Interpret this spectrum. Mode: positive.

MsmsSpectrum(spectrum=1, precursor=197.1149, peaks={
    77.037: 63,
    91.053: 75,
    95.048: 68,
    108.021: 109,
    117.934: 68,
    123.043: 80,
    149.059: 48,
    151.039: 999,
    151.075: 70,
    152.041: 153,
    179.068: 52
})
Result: Best ion formula, uncertain: C9H18NaO3+. May be an in-source fragment. Much of the strong signal is not assigned to this ion. tR 2.4 min.

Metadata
Source: Homo sapiens
Mass spectrometer: maXis
Run details: material: rectal swab; treatment: after probiotic supplement; method: C18 RP-UHPLC, positive, Bruker maXis Impact; clinical group: pregnant
Title: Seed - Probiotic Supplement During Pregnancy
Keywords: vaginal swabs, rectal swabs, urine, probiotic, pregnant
